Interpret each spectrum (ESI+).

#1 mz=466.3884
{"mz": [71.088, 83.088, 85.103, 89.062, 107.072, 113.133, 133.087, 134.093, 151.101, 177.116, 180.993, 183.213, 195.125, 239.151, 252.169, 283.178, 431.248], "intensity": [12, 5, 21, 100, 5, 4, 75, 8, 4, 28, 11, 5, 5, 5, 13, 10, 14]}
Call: Small ions: 89.062 C4H9O2+, 85.103 C6H13+. Commonly read as 89.062 (polyethylene glycol unit), though other structures fit. It comes off at 7.6 min.

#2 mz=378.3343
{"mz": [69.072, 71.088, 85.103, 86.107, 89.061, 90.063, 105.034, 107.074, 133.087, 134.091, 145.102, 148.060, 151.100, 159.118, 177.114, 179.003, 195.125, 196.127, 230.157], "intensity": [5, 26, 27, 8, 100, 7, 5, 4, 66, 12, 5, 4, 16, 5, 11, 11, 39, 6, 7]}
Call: Small ions: 89.061 C4H9O2+, 85.103 C6H13+, 69.072 C5H9+. Commonly read as 89.061 (polyethylene glycol unit), though other structures fit. It comes off at 7.6 min.

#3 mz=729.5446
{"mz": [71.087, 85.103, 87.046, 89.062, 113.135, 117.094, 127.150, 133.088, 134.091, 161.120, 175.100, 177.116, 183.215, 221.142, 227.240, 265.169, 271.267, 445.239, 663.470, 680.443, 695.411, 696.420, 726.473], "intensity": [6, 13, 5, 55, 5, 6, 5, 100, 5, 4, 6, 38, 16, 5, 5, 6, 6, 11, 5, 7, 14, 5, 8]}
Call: Ion formula probably C37H77O13+. This ion alone may not settle the call. (p = 0.74). It comes off at 7.6 min.
Peak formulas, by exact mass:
- m/z 71.087 C5H11+
- m/z 85.103 C6H13+
- m/z 87.046 C4H7O2+
- m/z 89.062 C4H9O2+
- m/z 127.150 C9H19+
- m/z 133.088 C6H13O3+
- m/z 227.240 C15H31O+
- m/z 663.470 C35H67O11+ loss of C2H10O2

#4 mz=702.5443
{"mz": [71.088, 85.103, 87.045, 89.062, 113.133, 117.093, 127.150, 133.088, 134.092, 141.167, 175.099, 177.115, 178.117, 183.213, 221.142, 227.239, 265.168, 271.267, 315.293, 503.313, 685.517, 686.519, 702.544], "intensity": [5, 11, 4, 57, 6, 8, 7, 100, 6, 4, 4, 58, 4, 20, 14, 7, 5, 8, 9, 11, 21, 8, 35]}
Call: Ion formula probably C35H76NO12+. This scan alone may not settle the call. (p = 0.70). It comes off at 7.6 min.
Peak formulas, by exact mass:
- m/z 85.103 C6H13+
- m/z 87.045 C4H7O2+
- m/z 89.062 C4H9O2+
- m/z 113.133 C8H17+
- m/z 117.093 C6H13O2+
- m/z 127.150 C9H19+
- m/z 133.088 C6H13O3+
- m/z 227.239 C15H31O+
- m/z 685.517 C35H73O12+ loss of NH3
- m/z 702.544 precursor

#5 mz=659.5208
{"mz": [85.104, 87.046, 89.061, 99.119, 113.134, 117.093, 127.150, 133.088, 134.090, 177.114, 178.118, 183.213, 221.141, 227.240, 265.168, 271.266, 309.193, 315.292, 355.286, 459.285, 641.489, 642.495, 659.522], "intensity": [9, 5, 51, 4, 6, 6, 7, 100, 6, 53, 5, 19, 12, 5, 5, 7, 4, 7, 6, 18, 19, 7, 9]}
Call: Ion formula probably C39H72NaO6+. The call may need more than this one scan. (p = 0.53). It comes off at 7.6 min.
Peak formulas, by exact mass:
- m/z 113.134 C8H17+
- m/z 117.093 C6H13O2+
- m/z 127.150 C9H19+
- m/z 183.213 C13H27+
- m/z 265.168 C12H25O6+
- m/z 271.266 C17H35O2+
- m/z 315.292 C19H39O3+
- m/z 659.522 precursor

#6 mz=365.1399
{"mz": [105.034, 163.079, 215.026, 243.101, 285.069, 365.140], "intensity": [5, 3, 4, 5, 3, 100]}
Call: Likely formula C20H22O5 ([M+Na]+, ion C20H22NaO5+). It comes off at 7.7 min.

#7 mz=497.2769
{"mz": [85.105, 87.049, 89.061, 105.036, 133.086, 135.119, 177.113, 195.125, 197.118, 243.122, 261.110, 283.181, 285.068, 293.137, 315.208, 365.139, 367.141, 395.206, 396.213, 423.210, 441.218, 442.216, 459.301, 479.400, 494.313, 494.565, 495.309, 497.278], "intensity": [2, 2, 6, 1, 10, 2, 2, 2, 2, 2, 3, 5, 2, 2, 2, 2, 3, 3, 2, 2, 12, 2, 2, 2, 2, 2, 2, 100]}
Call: Ion formula probably C24H42NaO9+. This scan alone may not settle the call. (p = 0.71). It comes off at 7.7 min.
Peak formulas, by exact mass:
- m/z 89.061 C4H9O2+
- m/z 133.086 C6H13O3+
- m/z 135.119 C10H15+
- m/z 177.113 C8H17O4+
- m/z 195.125 C8H19O5+
- m/z 197.118 C11H17O3+
- m/z 293.137 C14H22NaO5+
- m/z 367.141 C16H24NaO8+
- m/z 497.278 precursor

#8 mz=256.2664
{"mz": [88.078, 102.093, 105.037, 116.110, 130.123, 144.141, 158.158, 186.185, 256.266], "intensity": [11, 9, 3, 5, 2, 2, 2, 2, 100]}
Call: Ion formula probably C16H34NO+. This scan alone may not settle the call. (p = 0.58). It comes off at 7.8 min.
Ranked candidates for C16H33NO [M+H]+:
- Palmitamide, CCCCCCCCCCCCCCCC(N)=O: 0.19
- other: 0.81
Peak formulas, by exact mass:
- m/z 88.078 C4H10NO+
- m/z 102.093 C5H12NO+
- m/z 130.123 C7H16NO+
- m/z 186.185 C11H24NO+ loss of C5H10
- m/z 256.266 precursor

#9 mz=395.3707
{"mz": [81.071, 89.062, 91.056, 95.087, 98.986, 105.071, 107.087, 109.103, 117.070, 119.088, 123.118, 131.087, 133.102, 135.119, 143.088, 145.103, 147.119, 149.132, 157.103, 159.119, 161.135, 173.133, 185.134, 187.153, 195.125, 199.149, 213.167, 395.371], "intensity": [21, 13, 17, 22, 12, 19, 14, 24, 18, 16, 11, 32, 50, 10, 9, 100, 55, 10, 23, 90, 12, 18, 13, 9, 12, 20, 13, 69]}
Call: Likely formula C29H50O2 ([M+H-2H2O]+, ion C29H47+). Class: Steroids and steroid derivatives. (p = 0.90). It comes off at 7.8 min.
Peak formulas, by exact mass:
- m/z 81.071 C6H9+
- m/z 95.087 C7H11+
- m/z 105.071 C8H9+
- m/z 107.087 C8H11+
- m/z 109.103 C8H13+
- m/z 117.070 C9H9+
- m/z 119.088 C9H11+
- m/z 123.118 C9H15+
- m/z 131.087 C10H11+
- m/z 133.102 C10H13+
- m/z 143.088 C11H11+
- m/z 145.103 C11H13+
- m/z 147.119 C11H15+
- m/z 149.132 C11H17+
- m/z 157.103 C12H13+
- m/z 159.119 C12H15+
- m/z 161.135 C12H17+
- m/z 173.133 C13H17+
- m/z 185.134 C14H17+
- m/z 199.149 C15H19+
- m/z 395.371 precursor

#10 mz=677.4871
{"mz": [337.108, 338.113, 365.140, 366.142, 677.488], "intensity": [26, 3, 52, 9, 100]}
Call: Ion formula probably C34H70NaO11+. This ion alone may not settle the call. It comes off at 7.8 min.

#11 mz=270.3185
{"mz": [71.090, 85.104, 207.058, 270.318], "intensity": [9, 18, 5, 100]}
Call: The ion is C18H40N+. This scan alone may not settle the call. It comes off at 7.8 min.

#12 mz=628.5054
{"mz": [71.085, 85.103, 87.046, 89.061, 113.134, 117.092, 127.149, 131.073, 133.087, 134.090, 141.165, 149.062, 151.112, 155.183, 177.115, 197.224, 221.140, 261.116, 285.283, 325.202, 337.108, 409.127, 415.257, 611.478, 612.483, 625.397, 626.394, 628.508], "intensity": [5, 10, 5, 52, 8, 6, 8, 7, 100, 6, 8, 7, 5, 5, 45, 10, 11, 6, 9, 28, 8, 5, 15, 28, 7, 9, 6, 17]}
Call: Ion formula probably C32H70NO10+. This scan alone may not settle the call. (p = 0.72). It comes off at 7.9 min.
Peak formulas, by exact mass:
- m/z 71.085 C5H11+
- m/z 85.103 C6H13+
- m/z 87.046 C4H7O2+
- m/z 89.061 C4H9O2+
- m/z 113.134 C8H17+
- m/z 117.092 C6H13O2+
- m/z 127.149 C9H19+
- m/z 133.087 C6H13O3+
- m/z 141.165 C10H21+
- m/z 151.112 C10H15O+
- m/z 197.224 C14H29+
- m/z 221.140 C10H21O5+
- m/z 325.202 C18H29O5+
- m/z 415.257 C18H39O10+
- m/z 611.478 C32H67O10+ loss of NH3
- m/z 628.508 precursor

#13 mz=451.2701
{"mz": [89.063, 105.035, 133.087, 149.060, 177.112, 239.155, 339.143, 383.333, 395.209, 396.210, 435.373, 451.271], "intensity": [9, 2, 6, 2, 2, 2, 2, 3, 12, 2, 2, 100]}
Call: Likely formula C23H40O7 ([M+Na]+, ion C23H40NaO7+). This ion alone may not settle the call. (p = 0.72). It comes off at 7.9 min.
Peak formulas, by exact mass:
- m/z 105.035 C7H5O+
- m/z 133.087 C6H13O3+
- m/z 149.060 C9H9O2+
- m/z 177.112 C8H17O4+
- m/z 339.143 C15H24NaO7+
- m/z 395.209 C19H32NaO7+ loss of C4H8
- m/z 451.271 precursor

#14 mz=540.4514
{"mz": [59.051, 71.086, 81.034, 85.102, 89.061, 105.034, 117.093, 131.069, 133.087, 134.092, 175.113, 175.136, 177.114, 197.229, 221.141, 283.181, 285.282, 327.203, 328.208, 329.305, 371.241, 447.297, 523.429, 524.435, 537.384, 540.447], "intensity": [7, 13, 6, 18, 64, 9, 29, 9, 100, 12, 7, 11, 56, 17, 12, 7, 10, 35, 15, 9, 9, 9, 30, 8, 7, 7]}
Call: Tentatively CCCCCCCCCCCCCCOCCOCCOCCOCCOCCOCCOCCO or a related isomer (C28H58O8, [M+NH4]+). This scan alone may not settle the call. (p = 0.60). It comes off at 7.9 min.
Ranked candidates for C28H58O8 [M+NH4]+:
- CCCCCCCCCCCCCCOCCOCCOCCOCCOCCOCCOCCO: 0.60
- other: 0.40
Peak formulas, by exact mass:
- m/z 59.051 C3H7O+
- m/z 71.086 C5H11+
- m/z 81.034 C5H5O+
- m/z 85.102 C6H13+
- m/z 105.034 C7H5O+
- m/z 117.093 C6H13O2+
- m/z 131.069 C6H11O3+
- m/z 175.113 C12H15O+
- m/z 285.282 C18H37O2+
- m/z 327.203 C14H31O8+
- m/z 540.447 precursor

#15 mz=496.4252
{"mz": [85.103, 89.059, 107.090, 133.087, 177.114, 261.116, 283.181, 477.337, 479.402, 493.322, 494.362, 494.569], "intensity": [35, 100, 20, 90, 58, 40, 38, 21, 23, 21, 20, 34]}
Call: Likely formula C26H54O7 ([M+NH4]+, ion C26H58NO7+). This scan alone may not settle the call. (p = 0.85). It comes off at 7.9 min.
Ranked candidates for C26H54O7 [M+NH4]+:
- 3,6,9,12,15,18-Hexaoxadotriacontan-1-ol, CCCCCCCCCCCCCCOCCOCCOCCOCCOCCOCCO: 0.28
- CCCCCCCCCCCCC(C)OCCOCCOCCOCCOCCOCCO (in silico): 0.05
- other: 0.67
Peak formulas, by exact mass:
- m/z 85.103 C6H13+

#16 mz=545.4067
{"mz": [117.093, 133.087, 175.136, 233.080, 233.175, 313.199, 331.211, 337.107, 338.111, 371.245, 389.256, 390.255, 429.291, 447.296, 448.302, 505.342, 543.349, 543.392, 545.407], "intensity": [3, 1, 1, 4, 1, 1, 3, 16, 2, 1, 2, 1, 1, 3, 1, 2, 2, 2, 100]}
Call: Ion formula probably C28H58NaO8+. This ion alone may not settle the call. It comes off at 7.9 min.

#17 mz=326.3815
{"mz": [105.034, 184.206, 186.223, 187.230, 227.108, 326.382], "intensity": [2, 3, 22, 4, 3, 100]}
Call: Tentatively Didecyl-dimethylammonium, CCCCCCCCCC[N+](C)(C)CCCCCCCCCC or a related isomer (C22H48N, [M]+). This scan alone may not settle the call. (p = 0.61). It comes off at 8.0 min.
Ranked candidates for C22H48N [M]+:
- Didecyl-dimethylammonium, CCCCCCCCCC[N+](C)(C)CCCCCCCCCC: 0.61
- other: 0.39
Peak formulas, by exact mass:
- m/z 184.206 C12H26N+
- m/z 186.223 C12H28N+
- m/z 326.382 precursor

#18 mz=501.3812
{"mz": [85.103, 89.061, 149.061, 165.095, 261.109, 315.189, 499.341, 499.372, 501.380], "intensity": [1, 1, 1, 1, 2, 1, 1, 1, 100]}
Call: Ion formula probably C26H54NaO7+. This ion alone may not settle the call. It comes off at 8.0 min.

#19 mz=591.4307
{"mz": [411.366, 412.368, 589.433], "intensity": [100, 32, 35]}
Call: Likely formula C35H58O7 ([M+H]+, ion C35H59O7+). This scan alone may not settle the call. (p = 0.85). It comes off at 8.0 min.
Ranked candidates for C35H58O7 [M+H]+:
- CCC(CCC(C)C1CCC2C3C(=O)C=C4CC(OC5OC(CO)C(O)C(O)C5O)CCC4(C)C3CCC12C)C(C)C: 0.38
- other: 0.62
Peak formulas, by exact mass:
- m/z 411.366 C29H47O+

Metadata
Organism or sample type: Homo sapiens
Acquired on: maXis
Preparation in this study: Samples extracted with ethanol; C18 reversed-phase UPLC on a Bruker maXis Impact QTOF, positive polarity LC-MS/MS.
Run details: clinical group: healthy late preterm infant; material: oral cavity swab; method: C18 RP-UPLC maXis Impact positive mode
